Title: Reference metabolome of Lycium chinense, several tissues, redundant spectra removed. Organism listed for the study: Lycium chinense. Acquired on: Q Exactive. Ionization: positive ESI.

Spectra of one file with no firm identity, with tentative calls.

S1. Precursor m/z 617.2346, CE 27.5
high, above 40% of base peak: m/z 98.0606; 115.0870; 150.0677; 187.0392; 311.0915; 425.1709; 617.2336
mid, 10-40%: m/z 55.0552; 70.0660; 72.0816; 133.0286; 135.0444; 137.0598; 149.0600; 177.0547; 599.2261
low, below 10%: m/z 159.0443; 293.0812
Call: Mass differences fit H2O to 599.2261. Ranked ion formulas (unconfirmed): C30H37N2O12+, score 0.69. If right, neutral C30H36N2O12, [M+H]+. If C30H37N2O12+: fragments: 599.2261 C30H35N2O11+, 425.1709 C23H25N2O6+, 311.0915 C18H15O5+, 293.0812 C18H13O4+, 187.0392 C11H7O3+, 177.0547 C10H9O3+, 159.0443 C10H7O2+, 149.0600 C9H9O2+, 137.0598 C8H9O2+, 135.0444 C8H7O2+, 133.0286 C8H5O2+, 115.0870 C5H11N2O+, 98.0606 C5H8NO+, 72.0816 C4H10N+, 70.0660 C4H8N+, 55.0552 C4H7+.

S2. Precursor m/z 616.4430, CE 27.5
high, above 40% of base peak: m/z 55.0551 [C4H7+]; 67.0551 [C5H7+]; 81.0706 [C6H9+]; 95.0862 [C7H11+]; 109.1017 [C8H13+]; 337.2740 [C21H37O3+]; 556.2635
mid, 10-40%: m/z 69.0707 [C5H9+]; 79.0550 [C6H7+]; 83.0861 [C6H11+]; 91.0549 [C7H7+]; 93.0704 [C7H9+]; 97.1017 [C7H13+]; 105.0703 [C8H9+]; 107.0860 [C8H11+]; 119.0858 [C9H11+]; 125.0965 [C8H13O+]; 229.1434 [C12H21O4+]
Call: C33H62NO9+; most likely C33H58O9 as [M+NH4]+. No structure assigned. Confidence 0.76.

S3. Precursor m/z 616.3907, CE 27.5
high, above 40% of base peak: m/z 69.0707 [C5H9+]; 89.0604 [C4H9O2+]; 103.0395 [C4H7O3+]; 437.3113 [C22H45O8+]
mid, 10-40%: m/z 55.0551 [C4H7+]; 59.0501 [C3H7O+]; 83.0863 [C6H11+]; 85.0291 [C4H5O2+]; 87.0447 [C4H7O2+]; 95.0861 [C7H11+]; 97.1018 [C7H13+]; 103.0759 [C5H11O2+]; 111.1173 [C8H15+]; 133.0862 [C6H13O3+]; 183.1747 [C12H23O+]; 207.1228 [C9H19O5+]; 235.1178 [C10H19O6+]; 253.1284 [C10H21O7+]
Call: Ion formula probably C28H58NO13+. Confidence 0.58.

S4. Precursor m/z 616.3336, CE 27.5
high, above 40% of base peak: m/z 67.0551 [C5H7+]; 79.0550 [C6H7+]; 81.0706 [C6H9+]; 93.0706 [C7H9+]; 95.0861 [C7H11+]; 105.0705 [C8H9+]; 107.0861 [C8H11+]; 109.1017 [C8H13+]; 119.0860 [C9H11+]; 121.1016 [C9H13+]; 133.1014 [C10H13+]; 149.1327 [C11H17+]; 159.1171 [C12H15+]; 161.1328 [C12H17+]; 187.1487 [C14H19+]; 257.2267 [C19H29+]; 285.2216 [C20H29O+]
mid, 10-40%: m/z 145.1011 [C11H13+]
Call: Ion formula probably C30H50NO12+. Confidence 0.59.

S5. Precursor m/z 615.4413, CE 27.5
high, above 40% of base peak: m/z 67.0551 [C5H7+]; 91.0549 [C7H7+]; 93.0705 [C7H9+]; 95.0861 [C7H11+]; 105.0704 [C8H9+]; 107.0860 [C8H11+]; 119.0859 [C9H11+]; 121.1014 [C9H13+]; 123.0808 [C8H11O+]; 131.0857 [C10H11+]; 133.1014 [C10H13+]; 145.1012 [C11H13+]; 151.0755 [C9H11O2+]; 157.1015 [C12H13+]; 221.1536 [C14H21O2+]; 615.4414 [C41H59O4+ precursor]
mid, 10-40%: m/z 81.0706 [C6H9+]; 165.0913 [C10H13O2+]
Call: Ion formula probably C41H59O4+. Confidence 0.64.

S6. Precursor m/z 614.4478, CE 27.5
high, above 40% of base peak: m/z 57.0708 [C4H9+]; 71.0864 [C5H11+]; 89.0604 [C4H9O2+]; 103.0395 [C4H7O3+]; 133.0862 [C6H13O3+]
mid, 10-40%: m/z 59.0501 [C3H7O+]; 85.1019 [C6H13+]; 87.0448 [C4H7O2+]; 147.0654 [C6H11O4+]; 177.1123 [C8H17O4+]
low, below 10%: m/z 55.0552 [C4H7+]; 69.0708 [C5H9+]; 73.0656 [C4H9O+]; 99.1175 [C7H15+]; 103.0759 [C5H11O2+]; 117.0913 [C6H13O2+]; 131.0706 [C6H11O3+]; 257.2477 [C16H33O2+]
Call: Likely CCCCCCCCCCCCOCCOCCOCCOCCOCCOCCOCCOCCOCC(=O)O or a close isomer (C30H60O11, [M+NH4]+). Likely class: Carboxylic acids and derivatives. Confidence 0.72.
Candidates for C30H60O11 [M+NH4]+, with the chance of each: CCCCCCCCCCCCOCCOCCOCCOCCOCCOCCOCCOCCOCC(=O)O, p=72%; something else, p=28%

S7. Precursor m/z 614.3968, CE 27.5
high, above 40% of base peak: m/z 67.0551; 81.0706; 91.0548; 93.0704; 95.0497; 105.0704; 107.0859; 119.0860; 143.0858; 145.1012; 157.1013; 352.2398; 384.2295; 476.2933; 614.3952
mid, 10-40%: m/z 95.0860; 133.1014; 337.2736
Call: Fragments with one fitting formula: 157.1013 C12H13+, 145.1012 C11H13+, 143.0858 C11H11+, 133.1014 C10H13+, 119.0860 C9H11+, 107.0859 C8H11+, 105.0704 C8H9+, 95.0860 C7H11+, 95.0497 C6H7O+, 93.0704 C7H9+, 91.0548 C7H7+, 81.0706 C6H9+. Possible markers: 91.0548 (benzyl or tropylium). Ranked ion formulas (unconfirmed): C36H57NO5P+, score 0.10.

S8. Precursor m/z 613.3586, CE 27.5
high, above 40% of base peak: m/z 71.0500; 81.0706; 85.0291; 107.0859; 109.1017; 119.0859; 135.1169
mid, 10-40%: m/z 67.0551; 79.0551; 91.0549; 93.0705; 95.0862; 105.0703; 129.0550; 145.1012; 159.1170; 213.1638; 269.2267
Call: Fragments with one fitting formula: 159.1170 C12H15+, 145.1012 C11H13+, 135.1169 C10H15+, 129.0550 C6H9O3+, 119.0859 C9H11+, 109.1017 C8H13+, 107.0859 C8H11+, 105.0703 C8H9+, 95.0862 C7H11+, 93.0705 C7H9+, 91.0549 C7H7+, 85.0291 C4H5O2+, 81.0706 C6H9+. Possible markers: 91.0549 (benzyl or tropylium).

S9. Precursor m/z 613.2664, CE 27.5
high, above 40% of base peak: m/z 553.2452 [C32H33N4O5+]; 581.2402 [C33H33N4O6+]; 613.2635 [C34H37N4O7+ precursor]
mid, 10-40%: m/z 243.1135 [C14H15N2O2+]; 465.1862 [C32H23N3O+•]; 535.2346 [C32H31N4O4+]
low, below 10%: m/z 67.0551 [C5H7+]; 79.0549 [C6H7+]; 81.0706 [C6H9+]; 91.0549 [C7H7+]; 93.0705 [C7H9+]; 174.0918 [C11H12NO+]; 267.1128 [C16H15N2O2+]; 295.1088 [C17H15N2O3+]; 327.1341 [C18H19N2O4+]; 348.1352 [C20H18N3O3+]; 356.1395 [C22H18N3O2+]; 479.2063
Call: C34H37N4O7+; most likely C34H36N4O7 as [M+H]+. No structure assigned. Likely class: Tetrapyrroles and derivatives. Confidence 0.89.

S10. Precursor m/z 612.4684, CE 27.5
high, above 40% of base peak: m/z 89.0604 [C4H9O2+]; 103.0395 [C4H7O3+]
mid, 10-40%: m/z 57.0708 [C4H9+]; 59.0500 [C3H7O+]; 71.0864 [C5H11+]; 85.1019 [C6H13+]; 87.0447 [C4H7O2+]; 103.0758 [C5H11O2+]; 133.0862 [C6H13O3+]; 147.0653 [C6H11O4+]
low, below 10%: m/z 69.0707 [C5H9+]; 73.0656 [C4H9O+]; 83.0863 [C6H11+]; 97.1016 [C7H13+]; 147.1017 [C7H15O3+]; 177.1122 [C8H17O4+]; 235.1181 [C10H19O6+]; 299.2952 [C19H39O2+]
Call: Tentatively CCCCCCCCCCCCCCCOCCOCCOCCOCCOCCOCCOCCOCC(=O)O or a related isomer (C31H62O10, [M+NH4]+). Likely class: Carboxylic acids and derivatives. Confidence 0.63.
Candidates for C31H62O10 [M+NH4]+, with the chance of each: CCCCCCCCCCCCCCCOCCOCCOCCOCCOCCOCCOCCOCC(=O)O, p=63%; something else, p=37%

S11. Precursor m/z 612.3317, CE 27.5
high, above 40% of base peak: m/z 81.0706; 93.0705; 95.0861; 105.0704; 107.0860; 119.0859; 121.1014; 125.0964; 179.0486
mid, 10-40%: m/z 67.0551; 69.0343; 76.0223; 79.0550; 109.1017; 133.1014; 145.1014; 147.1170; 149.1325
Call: Ranked ion formulas (unconfirmed): C38H46NO6+, score 0.80. If C38H46NO6+: fragment formulas: 149.1325 C11H17+, 147.1170 C11H15+, 145.1014 C11H13+, 133.1014 C10H13+, 125.0964 C8H13O+, 121.1014 C9H13+, 119.0859 C9H11+, 109.1017 C8H13+, 107.0860 C8H11+, 105.0704 C8H9+, 95.0861 C7H11+, 93.0705 C7H9+, 81.0706 C6H9+, 79.0550 C6H7+, 69.0343 C4H5O+, 67.0551 C5H7+.

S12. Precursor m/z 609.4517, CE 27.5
high, above 40% of base peak: m/z 67.0551 [C5H7+]; 79.0550 [C6H7+]; 81.0706 [C6H9+]; 91.0549 [C7H7+]; 93.0705 [C7H9+]; 219.1745 [C15H23O+]
mid, 10-40%: m/z 69.0707 [C5H9+]; 95.0861 [C7H11+]; 105.0704 [C8H9+]; 107.0860 [C8H11+]; 117.0703 [C9H9+]; 119.0859 [C9H11+]; 121.1015 [C9H13+]; 131.0857 [C10H11+]; 133.1014 [C10H13+]; 145.1014 [C11H13+]; 275.2008 [C18H27O2+]; 609.4515 [C39H61O5+ precursor]
Call: Ion formula probably C39H61O5+.

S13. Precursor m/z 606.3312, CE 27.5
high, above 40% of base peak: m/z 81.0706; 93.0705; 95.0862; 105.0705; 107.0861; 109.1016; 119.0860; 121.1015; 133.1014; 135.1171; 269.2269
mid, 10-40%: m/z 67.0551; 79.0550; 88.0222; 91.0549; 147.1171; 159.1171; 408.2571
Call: Ranked ion formulas (unconfirmed): C29H52NO10S+, score 0.70. If C29H52NO10S+: main product ions: 408.2571 C23H38NO3S+, 269.2269 C20H29+, 159.1171 C12H15+, 147.1171 C11H15+, 135.1171 C10H15+, 133.1014 C10H13+, 121.1015 C9H13+, 119.0860 C9H11+, 109.1016 C8H13+, 107.0861 C8H11+, 105.0705 C8H9+, 95.0862 C7H11+, 93.0705 C7H9+, 91.0549 C7H7+, 88.0222 C3H6NS+, 81.0706 C6H9+, 79.0550 C6H7+, 67.0551 C5H7+.

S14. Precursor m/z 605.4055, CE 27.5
high, above 40% of base peak: m/z 109.1016 [C8H13+]; 119.0859 [C9H11+]; 135.1170 [C10H15+]; 175.1482 [C13H19+]; 193.1589 [C13H21O+]; 211.1693 [C13H23O2+]
mid, 10-40%: m/z 67.0551 [C5H7+]; 69.0708 [C5H9+]; 79.0550 [C6H7+]; 81.0706 [C6H9+]; 93.0705 [C7H9+]; 95.0861 [C7H11+]; 105.0704 [C8H9+]; 107.0860 [C8H11+]; 121.1014 [C9H13+]; 123.0808 [C8H11O+]; 133.1014 [C10H13+]; 137.0963 [C9H13O+]
Call: Ion formula probably C35H57O8+. Confidence 0.67.

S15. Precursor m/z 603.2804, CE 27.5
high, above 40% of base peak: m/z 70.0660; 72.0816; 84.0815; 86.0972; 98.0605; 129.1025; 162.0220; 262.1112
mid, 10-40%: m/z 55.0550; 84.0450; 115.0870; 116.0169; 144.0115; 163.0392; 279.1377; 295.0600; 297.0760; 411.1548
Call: Fragments with one fitting formula: 129.1025 C6H13N2O+, 115.0870 C5H11N2O+, 98.0605 C5H8NO+, 86.0972 C5H12N+, 84.0815 C5H10N+, 84.0450 C4H6NO+. Possible markers: 86.0972 (leucine or isoleucine immonium), 84.0815 (lysine or pipecolate immonium), 84.0450 (glutamate or glutamine fragment).

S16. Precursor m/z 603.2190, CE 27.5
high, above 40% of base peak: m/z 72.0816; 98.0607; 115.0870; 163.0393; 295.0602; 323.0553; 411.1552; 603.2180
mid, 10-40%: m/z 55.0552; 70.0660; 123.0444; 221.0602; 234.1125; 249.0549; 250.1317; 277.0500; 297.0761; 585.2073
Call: Fragments with one fitting formula: 123.0444 C7H7O2+, 115.0870 C5H11N2O+, 98.0607 C5H8NO+.

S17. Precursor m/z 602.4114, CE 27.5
high, above 40% of base peak: m/z 89.0604 [C4H9O2+]; 405.3217 [C22H45O6+]
mid, 10-40%: m/z 55.0552 [C4H7+]; 69.0708 [C5H9+]; 83.0863 [C6H11+]; 85.0292 [C4H5O2+]; 97.1018 [C7H13+]; 133.0862 [C6H13O3+]; 239.1492 [C10H23O6+]; 423.3319 [C22H47O7+]
low, below 10%: m/z 67.0552 [C5H7+]; 70.0661 [C4H8N+]; 81.0707 [C6H9+]; 95.0861 [C7H11+]; 109.1019 [C8H13+]; 111.1175 [C8H15+]; 177.1127 [C8H17O4+]; 255.2327 [C16H31O2+]
Call: Ion formula probably C28H60NO12+. Confidence 0.53.

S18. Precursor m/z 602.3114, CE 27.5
high, above 40% of base peak: m/z 162.0222 [C5H8NO3S+]; 277.2165 [C18H29O2+]
mid, 10-40%: m/z 67.0551 [C5H7+]; 76.0224 [C2H6NS+]; 79.0550 [C6H7+]; 81.0707 [C6H9+]; 91.0549 [C7H7+]; 93.0705 [C7H9+]; 95.0862 [C7H11+]; 105.0704 [C8H9+]; 107.0860 [C8H11+]; 116.0168 [C4H6NOS+]; 121.1015 [C9H13+]; 135.1171 [C10H15+]; 179.0487; 370.2414 [C20H36NO3S+]; 455.2580 [C23H39N2O5S+]; 473.2689 [C23H41N2O6S+]
Call: C28H48N3O9S+; most likely C28H47N3O9S as [M+H]+. No structure assigned. Likely class: Carboxylic acids and derivatives. Confidence 0.80.

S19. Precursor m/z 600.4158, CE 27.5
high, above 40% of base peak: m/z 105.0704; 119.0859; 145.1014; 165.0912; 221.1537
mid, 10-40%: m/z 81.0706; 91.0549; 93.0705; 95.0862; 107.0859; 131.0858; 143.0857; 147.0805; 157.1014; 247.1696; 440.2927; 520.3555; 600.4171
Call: Fragments with one fitting formula: 157.1014 C12H13+, 147.0805 C10H11O+, 145.1014 C11H13+, 143.0857 C11H11+, 131.0858 C10H11+, 119.0859 C9H11+, 107.0859 C8H11+, 105.0704 C8H9+, 95.0862 C7H11+, 93.0705 C7H9+, 91.0549 C7H7+, 81.0706 C6H9+. Possible markers: 91.0549 (benzyl or tropylium).

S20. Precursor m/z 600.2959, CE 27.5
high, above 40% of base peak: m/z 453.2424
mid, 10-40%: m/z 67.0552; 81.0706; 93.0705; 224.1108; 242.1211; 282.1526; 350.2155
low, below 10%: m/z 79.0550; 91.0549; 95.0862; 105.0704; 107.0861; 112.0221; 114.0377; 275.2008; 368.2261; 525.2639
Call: Fragments with one fitting formula: 107.0861 C8H11+, 105.0704 C8H9+, 95.0862 C7H11+, 93.0705 C7H9+, 91.0549 C7H7+, 81.0706 C6H9+, 79.0550 C6H7+.

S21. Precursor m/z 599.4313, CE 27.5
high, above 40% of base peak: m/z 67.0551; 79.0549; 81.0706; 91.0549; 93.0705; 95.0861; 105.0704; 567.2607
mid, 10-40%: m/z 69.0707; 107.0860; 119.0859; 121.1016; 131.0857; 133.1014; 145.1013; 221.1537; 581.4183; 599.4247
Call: Fragments with one fitting formula: 145.1013 C11H13+, 133.1014 C10H13+, 131.0857 C10H11+, 121.1016 C9H13+, 119.0859 C9H11+, 107.0860 C8H11+, 105.0704 C8H9+, 95.0861 C7H11+, 93.0705 C7H9+, 91.0549 C7H7+, 81.0706 C6H9+, 79.0549 C6H7+. Possible markers: 91.0549 (benzyl or tropylium).

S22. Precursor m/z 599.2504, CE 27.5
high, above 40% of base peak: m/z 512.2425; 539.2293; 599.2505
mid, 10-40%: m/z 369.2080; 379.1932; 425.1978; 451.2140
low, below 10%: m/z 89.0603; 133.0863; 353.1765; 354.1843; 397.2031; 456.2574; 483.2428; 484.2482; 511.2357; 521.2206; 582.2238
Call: Mass differences fit C2H4O2 to 539.2293. Fragments with one fitting formula: 133.0863 C6H13O3+, 89.0603 C4H9O2+. Possible markers: 89.0603 (polyethylene glycol unit). Ranked ion formulas (unconfirmed): C33H35N4O7+, score 0.48.

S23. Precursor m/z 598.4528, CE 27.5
high, above 40% of base peak: m/z 89.0604 [C4H9O2+]; 103.0395 [C4H7O3+]
mid, 10-40%: m/z 57.0708 [C4H9+]; 59.0501 [C3H7O+]; 71.0863 [C5H11+]; 85.1019 [C6H13+]; 87.0447 [C4H7O2+]; 103.0759 [C5H11O2+]; 133.0862 [C6H13O3+]; 147.0654 [C6H11O4+]
low, below 10%: m/z 73.0656 [C4H9O+]; 97.1018 [C7H13+]; 117.0913 [C6H13O2+]; 147.1017 [C7H15O3+]; 177.1124 [C8H17O4+]; 191.0916 [C8H15O5+]; 235.1177 [C10H19O6+]; 285.2788 [C18H37O2+]
Call: Tentatively CCCCCCCCCCCCCCOCCOCCOCCOCCOCCOCCOCCOCC(=O)O or a related isomer (C30H60O10, [M+NH4]+). Likely class: Carboxylic acids and derivatives. Confidence 0.60.
Candidates for C30H60O10 [M+NH4]+, with the chance of each: CCCCCCCCCCCCCCOCCOCCOCCOCCOCCOCCOCCOCC(=O)O, p=60%; something else, p=40%

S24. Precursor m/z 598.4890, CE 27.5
high, above 40% of base peak: m/z 89.0604; 133.0861
mid, 10-40%: m/z 57.0708 [C4H9+]; 71.0863 [C5H11+]; 85.1019 [C6H13+]; 177.1123
low, below 10%: m/z 55.0551; 69.0707 [C5H9+]; 73.0656 [C4H9O+]; 83.0862 [C6H11+]; 87.0448 [C4H7O2+]; 97.1016 [C7H13+]; 99.1174; 117.0914 [C6H13O2+]; 221.1381; 299.2948 [C19H39O2+]; 371.2277 [C16H35O9+]; 581.4631 [C31H65O9+]
Call: Tentatively CCCCCCCCCCCCCCCOCCOCCOCCOCCOCCOCCOCCOCCO or a related isomer (C31H64O9, [M+NH4]+). Likely class: Organooxygen compounds. Confidence 0.64.
Candidates for C31H64O9 [M+NH4]+, with the chance of each: CCCCCCCCCCCCCCCOCCOCCOCCOCCOCCOCCOCCOCCO, p=64%; something else, p=36%

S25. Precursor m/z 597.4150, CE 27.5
high, above 40% of base peak: m/z 67.0551 [C5H7+]; 79.0549 [C6H7+]; 81.0706 [C6H9+]; 91.0548 [C7H7+]; 93.0705 [C7H9+]; 291.1954 [C18H27O3+]; 597.4134 [C37H57O6+ precursor]
mid, 10-40%: m/z 55.0551 [C4H7+]; 69.0707 [C5H9+]; 95.0861 [C7H11+]; 105.0703 [C8H9+]; 107.0860 [C8H11+]; 109.1016 [C8H13+]; 119.0859 [C9H11+]; 121.1014 [C9H13+]; 131.0858 [C10H11+]; 133.1013 [C10H13+]; 223.1326 [C13H19O3+]
Call: Ion formula probably C37H57O6+. Confidence 0.81.
